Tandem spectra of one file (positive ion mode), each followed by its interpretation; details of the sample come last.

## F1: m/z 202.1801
strong (>30%): 57.0703 [C4H9+] 58.0656 [C3H8N+] 76.0759 [C3H10NO+]
medium (5-30%): 107.0490 127.1113 [C8H15O+ (C3H9NO lost)] 184.1695 [C11H22NO+ (H2O lost)] 202.1799 [C11H24NO2+ (precursor)]
weak (<5%): 109.1015 [C8H13+ (C3H11NO2 lost)]
[M+H]+ of C11H23NO2; best candidate, uncertain: N-(2-hydroxypropyl)octanamide, CCCCCCCC(=O)NCC(C)O. Likely class: Fatty Acyls. Retention time: 4.1 min.
Ranked candidates for C11H23NO2 [M+H]+: 61% N-(2-hydroxypropyl)octanamide, CCCCCCCC(=O)NCC(C)O; 39% something else

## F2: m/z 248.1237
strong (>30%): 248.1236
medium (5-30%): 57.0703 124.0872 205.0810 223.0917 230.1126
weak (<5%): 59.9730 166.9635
Mass differences fit H2O to 230.1126. Fragments with one fitting formula: 124.0872 C6H10N3+, 57.0703 C4H9+. Retention time: 5.0 min.

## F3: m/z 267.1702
strong (>30%): 72.0810 [C4H10N+] 137.0599 [C8H9O2+] 250.1437 [C14H20NO3+ (NH3 lost)] 267.1708 [C14H23N2O3+ (precursor)]
medium (5-30%): 179.0702 [C10H11O3+ (C4H12N2 lost)]
Tentatively COc1cc(CCC(=O)NCCCCN)ccc1O or a related isomer (C14H22N2O3, [M+H]+). Likely class: Phenols. Retention time: 3.4 min.
Ranked candidates for C14H22N2O3 [M+H]+: 45% COc1cc(CCC(=O)NCCCCN)ccc1O; 55% something else

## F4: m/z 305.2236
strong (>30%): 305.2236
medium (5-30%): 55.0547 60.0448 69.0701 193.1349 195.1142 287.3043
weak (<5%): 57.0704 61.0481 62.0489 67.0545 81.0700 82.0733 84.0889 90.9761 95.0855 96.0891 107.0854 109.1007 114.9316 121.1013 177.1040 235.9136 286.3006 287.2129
Mass differences fit H2O to 287.2129. Fragments with one fitting formula: 121.1013 C9H13+, 109.1007 C8H13+, 107.0854 C8H11+, 95.0855 C7H11+, 81.0700 C6H9+, 69.0701 C5H9+, 67.0545 C5H7+, 60.0448 C2H6NO+, 55.0547 C4H7+. Retention time: 6.1 min.

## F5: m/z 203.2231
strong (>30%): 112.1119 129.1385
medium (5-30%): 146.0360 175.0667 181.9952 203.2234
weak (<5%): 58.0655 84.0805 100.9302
Best ion formula, uncertain: C10H27N4+. The call may need more than this one scan. Much of the strong signal is not assigned to this ion. Retention time: 2.7 min.

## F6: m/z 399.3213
strong (>30%): 84.0808 [C5H10N+] 210.1850 [C13H24NO+]
medium (5-30%): 129.1022 [C6H13N2O+] 273.2172 [C14H29N2O3+]
weak (<5%): 130.0860 [C6H12NO2+] 381.3128
[M+H]+ of C22H42N2O4; best candidate, uncertain: 2,6-bis(octanoylamino)hexanoic acid, CCCCCCCC(=O)NCCCCC(NC(=O)CCCCCCC)C(=O)O. Likely class: Carboxylic acids and derivatives. Retention time: 5.9 min.
Ranked candidates for C22H42N2O4 [M+H]+: 70% 2,6-bis(octanoylamino)hexanoic acid, CCCCCCCC(=O)NCCCCC(NC(=O)CCCCCCC)C(=O)O; 30% something else

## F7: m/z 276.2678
strong (>30%): 91.0541 [C7H7+] 276.2675 [C19H34N+ (precursor)]
medium (5-30%): 58.0655 [C3H8N+] 79.0546 [C6H7+] 81.0704 [C6H9+] 86.0821 93.0700 [C7H9+] 107.0856 [C8H11+] 135.1166 [C10H15+] 184.2062 [C12H26N+ (C7H8 lost)] 218.2194 253.1114
weak (<5%): 119.9778
[M]+ of C19H34N; probably Benzyl-dimethyl-decylammonium, CCCCCCCCCC[N+](C)(C)Cc1ccccc1 or a near isomer. Retention time: 5.6 min.
Ranked candidates for C19H34N [M]+: 71% Benzyl-dimethyl-decylammonium, CCCCCCCCCC[N+](C)(C)Cc1ccccc1; 29% something else

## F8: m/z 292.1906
strong (>30%): 120.0806 [C8H10N+ phenylalanine immonium] 166.0862 [C9H12NO2+]
medium (5-30%): 57.0703 [C4H9+] 194.0740 224.8588
[M+H]+ of C17H25NO3, probably Phe-C8:0, CCCCCCCC(=O)NC(Cc1ccccc1)C(=O)O. Likely class: Carboxylic acids and derivatives. Retention time: 5.4 min.
Ranked candidates for C17H25NO3 [M+H]+: 72% Phe-C8:0, CCCCCCCC(=O)NC(Cc1ccccc1)C(=O)O; 28% something else

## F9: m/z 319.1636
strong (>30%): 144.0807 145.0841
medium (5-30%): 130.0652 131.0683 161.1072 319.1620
Fragments with one fitting formula: 161.1072 C10H13N2+, 144.0807 C10H10N+, 130.0652 C9H8N+. Possible markers: 130.0652 (indole methylene). Retention time: 4.7 min.

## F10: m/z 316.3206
strong (>30%): 316.3207 [C19H42NO2+ (precursor)]
medium (5-30%): 57.0702 [C4H9+] 70.0653 [C4H8N+] 71.0858 [C5H11+] 74.0239 88.0757 [C4H10NO+] 95.0856 [C7H11+] 106.0861 [C4H12NO2+] 252.2684 [C17H34N+ (C2H8O2 lost)] 270.2786 [C17H36NO+ (C2H6O lost)] 298.2726
weak (<5%): 55.0545 [C4H7+] 81.0698 [C6H9+] 85.1010 [C6H13+] 109.1010 [C8H13+] 130.8453 305.9986
Best ion formula, uncertain: C19H42NO2+. A better scan would help confirm this. Retention time: 6.0 min.

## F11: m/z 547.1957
strong (>30%): 147.0439 [C9H7O2+]
medium (5-30%): 107.0491 [C7H7O+] 119.0491 [C8H7O+] 167.0698 [C9H11O3+] 229.0857 [C14H13O3+] 231.1018 [C14H15O3+] 291.1010 [C19H15O3+] 351.1219 [C21H19O5+] 368.1242 383.1479 [C22H23O6+]
C31H31O9+; most likely C31H30O9 as [M+H]+. No structure assigned. Retention time: 5.1 min.

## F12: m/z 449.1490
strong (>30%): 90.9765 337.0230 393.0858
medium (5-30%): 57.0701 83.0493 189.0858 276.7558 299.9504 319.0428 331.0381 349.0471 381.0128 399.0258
Mass differences fit C4H8 to 393.0858. Fragments with one fitting formula: 83.0493 C5H7O+, 57.0701 C4H9+. Retention time: 4.9 min.

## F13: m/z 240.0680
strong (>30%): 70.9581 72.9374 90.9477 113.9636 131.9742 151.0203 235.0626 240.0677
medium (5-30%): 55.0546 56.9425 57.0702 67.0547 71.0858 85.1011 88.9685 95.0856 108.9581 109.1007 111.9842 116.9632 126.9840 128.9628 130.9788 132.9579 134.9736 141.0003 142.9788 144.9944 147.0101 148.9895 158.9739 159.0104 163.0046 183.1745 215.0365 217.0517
Probably not a sample metabolite as such: iron adduct ion, FeC10H18NO2+. Retention time: 4.9 min.

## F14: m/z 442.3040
strong (>30%): 72.0810 [C4H10N+] 137.0597 [C8H9O2+] 250.1426 267.1693 [C14H23N2O3+] 442.3033 [C24H41N3NaO3+ (precursor)]
medium (5-30%): 157.0717 162.8119 179.0706 [C10H11O3+] 297.8138 351.0868 396.1268
Best ion formula, uncertain: C24H41N3NaO3+. This ion alone may not settle the call. Retention time: 4.1 min.

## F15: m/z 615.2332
strong (>30%): 72.0810 [C4H10N+] 137.0596 [C8H9O2+] 378.0969 [C21H16NO6+] 420.1436 [C24H22NO6+] 437.1700 [C24H25N2O6+]
medium (5-30%): 179.0697 [C10H11O3+] 349.0699 [C20H13O6+] 366.0974 [C20H16NO6+] 419.1600 [C24H23N2O5+] 615.2343 [C34H35N2O9+ (precursor)]
weak (<5%): 519.5317 603.1827
Best ion formula, uncertain: C34H35N2O9+. A better scan would help confirm this. Retention time: 4.6 min.

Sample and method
Source given for the study: environmental samples
Mass spectrometer: Q Exactive
Sample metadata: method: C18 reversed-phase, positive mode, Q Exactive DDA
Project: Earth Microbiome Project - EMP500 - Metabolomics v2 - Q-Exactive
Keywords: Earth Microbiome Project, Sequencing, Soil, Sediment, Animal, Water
